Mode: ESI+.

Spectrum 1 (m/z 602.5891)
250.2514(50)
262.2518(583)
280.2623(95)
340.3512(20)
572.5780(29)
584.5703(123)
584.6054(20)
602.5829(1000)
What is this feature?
Main product ions: 280.2623 C18H34NO+, 262.2518 C18H32N+, 250.2514 C17H32N+. A weak lead: Cer 40:2;O2, C40H77NO3, [M+H-H2O]+. Confidence 0.65. It comes off at 8.2 min.

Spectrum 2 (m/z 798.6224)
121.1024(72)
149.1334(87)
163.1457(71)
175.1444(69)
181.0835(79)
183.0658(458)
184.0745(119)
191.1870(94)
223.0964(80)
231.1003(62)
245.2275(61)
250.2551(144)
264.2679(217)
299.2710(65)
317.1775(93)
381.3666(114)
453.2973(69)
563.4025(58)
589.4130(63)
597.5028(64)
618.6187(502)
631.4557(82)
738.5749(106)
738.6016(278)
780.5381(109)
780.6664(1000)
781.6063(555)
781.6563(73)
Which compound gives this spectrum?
Precursor loses C2H4O2 to 738.6016. Small ions: 149.1334 C11H17+, 121.1024 C9H13+. Formula: undetermined. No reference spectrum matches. It comes off at 8.3 min.

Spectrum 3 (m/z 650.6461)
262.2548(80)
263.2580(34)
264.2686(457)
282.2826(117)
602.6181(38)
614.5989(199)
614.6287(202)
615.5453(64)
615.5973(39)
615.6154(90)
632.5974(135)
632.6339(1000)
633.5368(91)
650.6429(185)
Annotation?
Precursor loses 2 H2O to 614.6287. A weak lead: Cer 42:1;O2, C42H83NO3, [M+H]+. A better scan would help confirm this. Confidence 0.60. It comes off at 8.1 min.

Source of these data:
Organism: Mus musculus
This injection: genotype: db/db diabetic; method: positive ion mode; material: Kidney; health: diabetic
Study: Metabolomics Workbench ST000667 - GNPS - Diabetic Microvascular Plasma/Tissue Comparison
